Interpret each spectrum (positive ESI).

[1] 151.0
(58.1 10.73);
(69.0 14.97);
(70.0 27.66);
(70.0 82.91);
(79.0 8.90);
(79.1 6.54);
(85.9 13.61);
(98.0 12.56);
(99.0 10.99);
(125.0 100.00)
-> Reads as inorganic or metal-containing ion. (p = 0.80). RT = 10.2 min

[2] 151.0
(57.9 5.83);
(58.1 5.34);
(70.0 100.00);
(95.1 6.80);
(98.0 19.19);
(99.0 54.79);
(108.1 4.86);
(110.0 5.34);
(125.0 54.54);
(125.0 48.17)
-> Reads as inorganic or metal-containing ion. A better scan would help confirm this. (p = 0.78). RT = 10.2 min

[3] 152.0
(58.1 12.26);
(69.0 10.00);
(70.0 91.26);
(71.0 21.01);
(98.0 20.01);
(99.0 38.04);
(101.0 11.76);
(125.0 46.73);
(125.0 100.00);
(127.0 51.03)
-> Reads as inorganic or metal-containing ion. (p = 0.80). RT = 10.3 min

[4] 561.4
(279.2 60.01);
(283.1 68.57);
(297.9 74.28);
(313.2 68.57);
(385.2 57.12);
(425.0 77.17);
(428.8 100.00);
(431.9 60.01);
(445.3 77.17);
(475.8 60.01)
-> Best ion formula, uncertain: C31H54NaO7+. Another ion of the same compound would help confirm this. RT = 10.4 min

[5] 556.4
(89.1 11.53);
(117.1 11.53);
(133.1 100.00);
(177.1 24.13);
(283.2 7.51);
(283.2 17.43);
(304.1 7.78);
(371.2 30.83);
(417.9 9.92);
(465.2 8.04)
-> Best ion formula, uncertain: C31H58NO7+. A better scan would help confirm this. (p = 0.67). RT = 10.5 min

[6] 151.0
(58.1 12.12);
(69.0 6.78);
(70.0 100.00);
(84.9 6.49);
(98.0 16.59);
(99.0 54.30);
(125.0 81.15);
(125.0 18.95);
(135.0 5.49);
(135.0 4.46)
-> Reads as inorganic or metal-containing ion. (p = 0.80). RT = 10.5 min

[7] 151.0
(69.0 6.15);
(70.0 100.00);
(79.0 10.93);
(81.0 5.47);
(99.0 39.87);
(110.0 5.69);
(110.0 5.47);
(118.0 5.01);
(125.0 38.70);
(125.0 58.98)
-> Reads as inorganic or metal-containing ion. A better scan would help confirm this. (p = 0.78). RT = 10.5 min

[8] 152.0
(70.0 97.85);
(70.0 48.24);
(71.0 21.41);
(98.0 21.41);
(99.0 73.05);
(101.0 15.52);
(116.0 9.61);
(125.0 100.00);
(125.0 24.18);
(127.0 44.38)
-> Reads as inorganic or metal-containing ion. (p = 0.80). RT = 10.5 min

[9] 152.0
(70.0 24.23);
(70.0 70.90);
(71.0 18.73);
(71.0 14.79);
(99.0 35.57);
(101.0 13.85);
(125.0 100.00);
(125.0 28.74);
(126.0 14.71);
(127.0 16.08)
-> Reads as inorganic or metal-containing ion. (p = 0.80). RT = 10.5 min

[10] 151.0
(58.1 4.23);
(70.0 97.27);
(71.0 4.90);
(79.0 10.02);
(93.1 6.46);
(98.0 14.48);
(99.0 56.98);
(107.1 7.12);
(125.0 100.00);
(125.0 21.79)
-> Reads as inorganic or metal-containing ion. (p = 0.80). RT = 10.8 min

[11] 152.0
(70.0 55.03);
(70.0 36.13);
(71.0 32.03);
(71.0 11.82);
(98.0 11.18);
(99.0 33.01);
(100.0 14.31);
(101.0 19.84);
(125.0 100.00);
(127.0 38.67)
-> Reads as inorganic or metal-containing ion. (p = 0.80). RT = 10.8 min

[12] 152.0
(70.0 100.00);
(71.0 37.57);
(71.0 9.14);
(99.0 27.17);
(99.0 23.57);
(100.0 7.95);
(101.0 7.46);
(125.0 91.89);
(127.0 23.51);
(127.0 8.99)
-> Reads as inorganic or metal-containing ion. (p = 0.80). RT = 10.8 min

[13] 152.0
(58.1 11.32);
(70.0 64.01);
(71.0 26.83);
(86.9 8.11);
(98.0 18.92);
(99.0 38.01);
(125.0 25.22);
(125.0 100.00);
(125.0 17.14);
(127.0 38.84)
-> Reads as inorganic or metal-containing ion. (p = 0.80). RT = 11.1 min

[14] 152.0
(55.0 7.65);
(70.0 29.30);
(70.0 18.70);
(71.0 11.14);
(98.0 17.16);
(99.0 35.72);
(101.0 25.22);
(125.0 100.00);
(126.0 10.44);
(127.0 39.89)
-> Reads as inorganic or metal-containing ion. (p = 0.80). RT = 11.4 min

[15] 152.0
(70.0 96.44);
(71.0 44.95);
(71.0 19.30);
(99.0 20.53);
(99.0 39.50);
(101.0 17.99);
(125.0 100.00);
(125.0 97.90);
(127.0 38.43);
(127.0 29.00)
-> Reads as inorganic or metal-containing ion. (p = 0.80). RT = 11.4 min

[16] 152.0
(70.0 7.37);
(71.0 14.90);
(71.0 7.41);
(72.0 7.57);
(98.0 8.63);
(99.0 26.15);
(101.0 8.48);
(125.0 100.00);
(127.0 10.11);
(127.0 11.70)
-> Reads as inorganic or metal-containing ion. (p = 0.65). RT = 11.7 min

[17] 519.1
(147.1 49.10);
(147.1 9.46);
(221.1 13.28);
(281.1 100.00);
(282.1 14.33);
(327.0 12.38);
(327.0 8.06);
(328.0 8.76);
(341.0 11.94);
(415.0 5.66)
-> Reads as siloxane background ion. (p = 0.95). RT = 11.9 min

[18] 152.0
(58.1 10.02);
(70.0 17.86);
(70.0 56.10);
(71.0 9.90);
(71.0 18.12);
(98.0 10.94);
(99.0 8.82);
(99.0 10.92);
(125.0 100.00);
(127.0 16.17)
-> Reads as inorganic or metal-containing ion. A better scan would help confirm this. (p = 0.63). RT = 12.0 min

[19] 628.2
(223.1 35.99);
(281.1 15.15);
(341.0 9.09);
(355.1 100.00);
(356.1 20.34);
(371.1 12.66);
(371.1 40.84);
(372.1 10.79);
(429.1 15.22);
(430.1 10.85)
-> Reads as siloxane background ion. (p = 0.95). RT = 12.6 min

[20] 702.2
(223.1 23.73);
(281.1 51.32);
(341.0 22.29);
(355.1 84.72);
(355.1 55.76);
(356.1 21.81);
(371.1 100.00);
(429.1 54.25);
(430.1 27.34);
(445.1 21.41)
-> Reads as siloxane background ion. A better scan would help confirm this. (p = 0.93). RT = 13.2 min

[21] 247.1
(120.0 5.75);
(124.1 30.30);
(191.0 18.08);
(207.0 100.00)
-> Reads as siloxane background ion. (p = 0.95). RT = 13.2 min

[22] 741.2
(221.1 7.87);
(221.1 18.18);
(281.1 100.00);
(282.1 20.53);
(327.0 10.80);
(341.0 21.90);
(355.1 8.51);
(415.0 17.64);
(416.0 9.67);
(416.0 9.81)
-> Reads as siloxane background ion. (p = 0.95). RT = 13.7 min

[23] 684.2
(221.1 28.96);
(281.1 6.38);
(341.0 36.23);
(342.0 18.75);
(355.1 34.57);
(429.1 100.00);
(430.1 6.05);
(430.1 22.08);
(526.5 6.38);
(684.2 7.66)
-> Reads as siloxane background ion. (p = 0.95). RT = 14.1 min

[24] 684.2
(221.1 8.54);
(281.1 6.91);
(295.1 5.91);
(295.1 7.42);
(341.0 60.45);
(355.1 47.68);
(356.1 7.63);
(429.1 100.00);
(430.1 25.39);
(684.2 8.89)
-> Reads as siloxane background ion. (p = 0.95). RT = 14.4 min

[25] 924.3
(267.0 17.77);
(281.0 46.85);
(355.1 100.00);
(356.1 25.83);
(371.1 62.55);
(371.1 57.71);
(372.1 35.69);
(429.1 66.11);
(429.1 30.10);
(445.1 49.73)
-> Reads as siloxane background ion. A better scan would help confirm this. (p = 0.89). RT = 14.9 min

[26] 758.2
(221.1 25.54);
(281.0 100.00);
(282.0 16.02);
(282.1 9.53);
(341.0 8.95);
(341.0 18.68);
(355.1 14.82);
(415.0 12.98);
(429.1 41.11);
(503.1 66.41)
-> Reads as siloxane background ion. (p = 0.95). RT = 15.2 min

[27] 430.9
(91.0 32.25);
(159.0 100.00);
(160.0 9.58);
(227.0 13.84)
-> Reads as inorganic or metal-containing ion. (p = 0.80). RT = 16.5 min

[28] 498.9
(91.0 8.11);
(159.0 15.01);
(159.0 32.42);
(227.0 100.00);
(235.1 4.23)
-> Reads as inorganic or metal-containing ion. (p = 0.80). RT = 16.5 min

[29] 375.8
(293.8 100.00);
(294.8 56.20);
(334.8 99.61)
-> Reads as inorganic or metal-containing ion. (p = 0.80). RT = 16.6 min

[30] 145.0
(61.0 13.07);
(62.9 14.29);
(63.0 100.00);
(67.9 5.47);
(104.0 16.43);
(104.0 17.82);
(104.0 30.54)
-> Reads as inorganic or metal-containing ion. (p = 0.80). RT = 16.7 min

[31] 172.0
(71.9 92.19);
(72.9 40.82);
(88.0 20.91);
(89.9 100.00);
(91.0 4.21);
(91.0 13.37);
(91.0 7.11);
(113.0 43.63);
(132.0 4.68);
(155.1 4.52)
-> Reads as inorganic or metal-containing ion. (p = 0.80). RT = 16.7 min

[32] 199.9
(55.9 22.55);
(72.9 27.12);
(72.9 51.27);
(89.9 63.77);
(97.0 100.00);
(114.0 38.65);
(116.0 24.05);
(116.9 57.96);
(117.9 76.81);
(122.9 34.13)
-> Reads as inorganic or metal-containing ion. (p = 0.80). RT = 16.8 min

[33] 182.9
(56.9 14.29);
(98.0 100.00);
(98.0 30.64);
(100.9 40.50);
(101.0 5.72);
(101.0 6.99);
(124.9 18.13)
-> Reads as inorganic or metal-containing ion. (p = 0.80). RT = 16.9 min

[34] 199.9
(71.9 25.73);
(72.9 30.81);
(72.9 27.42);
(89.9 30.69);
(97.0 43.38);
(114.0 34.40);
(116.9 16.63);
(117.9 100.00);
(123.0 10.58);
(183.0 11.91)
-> Reads as inorganic or metal-containing ion. (p = 0.65). RT = 17.1 min

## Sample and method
Source given for the study: cover crops
Preparation in this study: Root exudates analyzed by UPLC coupled to Xevo G2-XS Q-TOF mass spectrometer in fast DDA mode.
Material: root exudate
Study: CoverCrop RootExudates LCMS/MS DDA
Keywords: cover crops
